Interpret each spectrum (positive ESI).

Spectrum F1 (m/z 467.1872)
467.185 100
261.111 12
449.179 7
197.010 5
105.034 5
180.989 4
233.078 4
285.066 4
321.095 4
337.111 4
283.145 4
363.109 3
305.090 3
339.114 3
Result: Ion formula probably C21H32NaO10+. (p = 0.75). tR 1.9 min.
Fragment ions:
105.034: C7H5O+
233.078: C11H14NaO4+
261.111: C15H17O4+
321.095: C14H18NaO7+
449.179: C21H30NaO9+ (loss of H2O)
467.185: C21H32NaO10+ (precursor)

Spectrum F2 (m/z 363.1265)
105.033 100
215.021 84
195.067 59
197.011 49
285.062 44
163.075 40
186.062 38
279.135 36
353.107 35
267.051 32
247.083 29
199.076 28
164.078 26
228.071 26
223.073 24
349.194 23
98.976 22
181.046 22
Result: Formula: undetermined. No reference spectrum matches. tR 3.8 min.

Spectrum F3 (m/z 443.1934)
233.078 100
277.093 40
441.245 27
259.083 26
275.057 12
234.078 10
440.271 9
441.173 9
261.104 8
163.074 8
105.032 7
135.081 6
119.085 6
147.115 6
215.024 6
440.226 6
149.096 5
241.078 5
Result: Small ions: 149.096 C10H13O+, 135.081 C9H11O+, 119.085 C9H11+. Formula: undetermined. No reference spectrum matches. tR 4.0 min.

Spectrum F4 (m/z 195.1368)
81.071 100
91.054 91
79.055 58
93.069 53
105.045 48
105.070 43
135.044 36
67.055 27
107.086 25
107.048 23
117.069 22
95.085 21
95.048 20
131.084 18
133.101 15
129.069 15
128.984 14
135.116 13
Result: Composition C12H19O2+; not identified further. (p = 1.00). tR 4.7 min.
Fragment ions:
79.055: C6H7+
91.054: C7H7+
93.069: C7H9+
95.048: C6H7O+
95.085: C7H11+
105.070: C8H9+ (loss of C4H10O2)
107.048: C7H7O+ (loss of C5H12O)
107.086: C8H11+ (loss of C4H8O2)
129.069: C10H9+ (loss of C2H10O2)
133.101: C10H13+ (loss of C2H6O2)
135.116: C10H15+ (loss of C2H4O2)

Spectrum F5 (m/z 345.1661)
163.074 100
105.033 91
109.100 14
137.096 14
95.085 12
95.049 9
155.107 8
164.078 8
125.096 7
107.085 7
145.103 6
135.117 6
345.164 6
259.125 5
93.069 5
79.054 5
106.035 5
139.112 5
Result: Small ions: 155.107 C9H15O2+, 137.096 C9H13O+, 135.117 C10H15+, 125.096 C8H13O+, 107.085 C8H11+, 95.085 C7H11+, 95.049 C6H7O+. Formula: undetermined. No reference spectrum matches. tR 5.8 min.

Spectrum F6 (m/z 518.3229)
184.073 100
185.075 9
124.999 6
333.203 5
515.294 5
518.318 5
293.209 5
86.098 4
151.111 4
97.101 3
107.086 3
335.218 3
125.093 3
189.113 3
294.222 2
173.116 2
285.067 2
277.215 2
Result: Probably LPC 18:3, C26H48NO7P, as [M+H]+. (p = 0.80). tR 6.0 min.
Fragment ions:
124.999: C2H6O4P+
184.073: C5H15NO4P+

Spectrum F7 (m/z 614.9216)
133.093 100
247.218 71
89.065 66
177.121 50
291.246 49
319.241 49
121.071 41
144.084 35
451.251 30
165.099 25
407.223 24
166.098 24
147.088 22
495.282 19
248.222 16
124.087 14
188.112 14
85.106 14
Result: Small ions: 124.087 C6H10N3+. Formula: undetermined. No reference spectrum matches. tR 7.0 min.

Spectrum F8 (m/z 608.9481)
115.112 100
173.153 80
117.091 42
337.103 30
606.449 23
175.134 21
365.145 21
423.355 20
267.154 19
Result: Small ions: 173.153 C10H21O2+, 117.091 C6H13O2+. Formula: undetermined. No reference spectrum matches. tR 9.8 min.

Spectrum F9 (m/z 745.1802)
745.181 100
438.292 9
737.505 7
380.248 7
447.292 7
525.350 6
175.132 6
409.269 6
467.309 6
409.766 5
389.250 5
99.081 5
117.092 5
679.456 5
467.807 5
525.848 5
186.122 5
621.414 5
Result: Small ions: 99.081 C6H11O+. Formula: undetermined. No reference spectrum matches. tR 9.9 min.

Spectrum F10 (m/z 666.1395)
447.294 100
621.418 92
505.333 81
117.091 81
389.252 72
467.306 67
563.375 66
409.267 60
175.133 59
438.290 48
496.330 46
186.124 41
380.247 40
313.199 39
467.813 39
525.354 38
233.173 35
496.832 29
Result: Small ions: 117.091 C6H13O2+. Formula: undetermined. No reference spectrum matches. tR 11.3 min.

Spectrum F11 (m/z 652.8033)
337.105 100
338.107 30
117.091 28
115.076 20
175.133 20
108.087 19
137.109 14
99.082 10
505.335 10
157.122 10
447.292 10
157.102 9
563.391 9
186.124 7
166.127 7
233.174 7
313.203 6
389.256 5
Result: Small ions: 157.122 C9H17O2+, 117.091 C6H13O2+. Formula: undetermined. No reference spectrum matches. tR 11.3 min.

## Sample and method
Sample origin: Homo sapiens
Instrument: maXis
Preparation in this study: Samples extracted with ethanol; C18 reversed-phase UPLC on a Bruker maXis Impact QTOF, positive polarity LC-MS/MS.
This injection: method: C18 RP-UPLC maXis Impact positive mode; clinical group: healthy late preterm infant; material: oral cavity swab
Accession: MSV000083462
